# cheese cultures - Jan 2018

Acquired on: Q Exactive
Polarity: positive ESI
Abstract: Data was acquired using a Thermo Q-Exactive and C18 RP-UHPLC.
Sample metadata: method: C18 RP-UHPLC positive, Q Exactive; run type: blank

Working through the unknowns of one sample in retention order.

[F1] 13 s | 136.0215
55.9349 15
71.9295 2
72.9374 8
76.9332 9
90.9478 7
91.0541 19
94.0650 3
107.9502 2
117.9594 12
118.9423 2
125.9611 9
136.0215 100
Likely inorganic or metal-containing ion.

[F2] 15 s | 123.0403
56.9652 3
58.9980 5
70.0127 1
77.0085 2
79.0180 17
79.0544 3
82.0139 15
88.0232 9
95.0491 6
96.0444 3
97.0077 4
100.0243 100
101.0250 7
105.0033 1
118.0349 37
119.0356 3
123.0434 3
Reads as magnesium adduct ion (MgC4H7N2O+).

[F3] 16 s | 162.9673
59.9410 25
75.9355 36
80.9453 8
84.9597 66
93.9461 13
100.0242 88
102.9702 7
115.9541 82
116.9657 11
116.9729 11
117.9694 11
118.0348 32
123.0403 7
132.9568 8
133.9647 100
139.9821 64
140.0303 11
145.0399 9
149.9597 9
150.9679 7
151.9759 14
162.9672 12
Likely inorganic or metal-containing ion.

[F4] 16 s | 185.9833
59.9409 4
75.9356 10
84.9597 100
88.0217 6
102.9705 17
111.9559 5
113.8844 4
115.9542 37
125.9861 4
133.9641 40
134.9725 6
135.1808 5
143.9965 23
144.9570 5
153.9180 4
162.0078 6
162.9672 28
Likely inorganic or metal-containing ion.

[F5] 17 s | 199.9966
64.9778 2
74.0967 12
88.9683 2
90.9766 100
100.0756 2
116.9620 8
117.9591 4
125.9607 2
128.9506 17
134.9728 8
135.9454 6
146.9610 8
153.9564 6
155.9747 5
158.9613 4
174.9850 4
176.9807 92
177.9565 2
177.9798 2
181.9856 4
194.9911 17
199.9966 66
Likely inorganic or metal-containing ion.

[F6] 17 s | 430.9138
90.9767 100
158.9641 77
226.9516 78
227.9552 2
Reads as salt cluster ion (C6H6O12Na7+).

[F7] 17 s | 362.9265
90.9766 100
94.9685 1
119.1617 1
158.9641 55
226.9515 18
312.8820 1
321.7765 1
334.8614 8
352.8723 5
Likely inorganic or metal-containing ion.

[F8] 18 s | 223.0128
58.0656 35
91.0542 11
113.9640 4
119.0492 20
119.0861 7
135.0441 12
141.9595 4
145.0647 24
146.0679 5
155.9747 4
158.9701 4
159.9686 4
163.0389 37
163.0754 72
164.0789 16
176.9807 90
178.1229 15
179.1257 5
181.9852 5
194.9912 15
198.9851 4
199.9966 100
Likely inorganic or metal-containing ion. This scan alone may not settle the call.

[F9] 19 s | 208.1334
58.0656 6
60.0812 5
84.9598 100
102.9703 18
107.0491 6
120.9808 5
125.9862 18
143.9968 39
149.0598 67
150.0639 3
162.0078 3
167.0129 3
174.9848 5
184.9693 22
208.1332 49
Best ion formula, uncertain: C12H18NO2+. Much of the strong signal is not assigned to this ion.

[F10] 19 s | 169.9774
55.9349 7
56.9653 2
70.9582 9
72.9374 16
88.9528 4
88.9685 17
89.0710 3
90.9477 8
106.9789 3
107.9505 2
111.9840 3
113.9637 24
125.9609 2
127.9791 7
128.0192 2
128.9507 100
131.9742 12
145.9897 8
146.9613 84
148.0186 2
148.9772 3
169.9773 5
Likely inorganic or metal-containing ion.

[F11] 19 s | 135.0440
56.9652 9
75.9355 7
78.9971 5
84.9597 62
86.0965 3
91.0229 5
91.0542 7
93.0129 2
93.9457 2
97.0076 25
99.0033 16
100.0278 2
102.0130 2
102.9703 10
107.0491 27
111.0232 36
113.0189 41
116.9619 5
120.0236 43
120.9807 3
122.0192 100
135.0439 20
Best ion formula, uncertain: C8H7O2+. This scan alone may not settle the call. Much of the strong signal is not assigned to this ion.

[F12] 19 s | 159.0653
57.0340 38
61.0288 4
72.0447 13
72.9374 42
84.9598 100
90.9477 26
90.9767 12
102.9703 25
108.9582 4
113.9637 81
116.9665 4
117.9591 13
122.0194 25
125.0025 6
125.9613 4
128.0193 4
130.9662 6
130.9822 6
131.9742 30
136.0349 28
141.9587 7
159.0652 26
Best ion formula, uncertain: C7H11O4+. This spectrum alone may not be enough to confirm it. Much of the strong signal is not assigned to this ion.

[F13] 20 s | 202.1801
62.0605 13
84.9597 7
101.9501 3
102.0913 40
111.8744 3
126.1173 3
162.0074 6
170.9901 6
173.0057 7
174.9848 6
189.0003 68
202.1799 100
The ion is C11H24NO2+.

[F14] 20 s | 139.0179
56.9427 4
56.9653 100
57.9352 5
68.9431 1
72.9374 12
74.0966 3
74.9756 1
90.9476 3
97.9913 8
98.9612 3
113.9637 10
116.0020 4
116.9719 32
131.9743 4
Likely inorganic or metal-containing ion.

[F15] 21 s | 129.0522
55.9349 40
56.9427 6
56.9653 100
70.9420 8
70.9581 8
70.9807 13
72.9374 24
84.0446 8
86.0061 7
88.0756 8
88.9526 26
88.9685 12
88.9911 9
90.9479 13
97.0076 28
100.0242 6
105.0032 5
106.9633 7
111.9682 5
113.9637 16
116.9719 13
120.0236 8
Best ion formula, uncertain: C4H10NaO3+. This spectrum alone may not be enough to confirm it. Much of the strong signal is not assigned to this ion.

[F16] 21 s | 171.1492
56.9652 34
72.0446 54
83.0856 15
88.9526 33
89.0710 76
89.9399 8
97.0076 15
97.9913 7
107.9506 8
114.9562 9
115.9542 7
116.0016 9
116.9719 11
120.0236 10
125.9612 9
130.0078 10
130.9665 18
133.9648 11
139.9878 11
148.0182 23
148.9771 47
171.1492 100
Likely formula C9H18N2O ([M+H]+, ion C9H19N2O+).

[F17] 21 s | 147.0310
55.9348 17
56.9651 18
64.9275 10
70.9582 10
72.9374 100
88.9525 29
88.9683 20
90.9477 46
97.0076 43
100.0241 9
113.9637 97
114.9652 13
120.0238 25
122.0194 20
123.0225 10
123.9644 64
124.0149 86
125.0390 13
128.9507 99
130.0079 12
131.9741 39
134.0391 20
Likely inorganic or metal-containing ion.

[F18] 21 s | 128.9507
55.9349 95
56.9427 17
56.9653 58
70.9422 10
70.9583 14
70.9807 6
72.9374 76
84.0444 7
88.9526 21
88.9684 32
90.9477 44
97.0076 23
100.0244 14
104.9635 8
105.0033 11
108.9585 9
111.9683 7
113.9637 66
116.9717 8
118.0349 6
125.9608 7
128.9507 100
Likely inorganic or metal-containing ion.

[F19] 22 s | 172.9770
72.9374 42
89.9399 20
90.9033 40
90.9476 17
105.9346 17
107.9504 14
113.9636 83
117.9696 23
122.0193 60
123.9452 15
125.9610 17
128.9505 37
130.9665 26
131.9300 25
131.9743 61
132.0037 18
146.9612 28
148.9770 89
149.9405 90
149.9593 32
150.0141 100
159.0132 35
Likely inorganic or metal-containing ion.

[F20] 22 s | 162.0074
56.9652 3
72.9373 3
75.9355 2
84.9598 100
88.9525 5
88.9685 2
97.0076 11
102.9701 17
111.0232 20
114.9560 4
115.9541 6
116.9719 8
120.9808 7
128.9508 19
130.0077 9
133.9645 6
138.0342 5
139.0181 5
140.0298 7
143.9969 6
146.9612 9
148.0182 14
Likely inorganic or metal-containing ion.

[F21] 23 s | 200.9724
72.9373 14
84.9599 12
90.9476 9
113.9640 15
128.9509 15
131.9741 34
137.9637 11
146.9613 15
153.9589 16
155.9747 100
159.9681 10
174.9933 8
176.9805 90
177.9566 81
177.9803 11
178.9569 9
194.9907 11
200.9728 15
Likely inorganic or metal-containing ion.

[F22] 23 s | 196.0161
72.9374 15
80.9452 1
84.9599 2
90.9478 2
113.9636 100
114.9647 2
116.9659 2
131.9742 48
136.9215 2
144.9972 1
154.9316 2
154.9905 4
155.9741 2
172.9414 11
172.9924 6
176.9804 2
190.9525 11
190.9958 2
Likely inorganic or metal-containing ion.
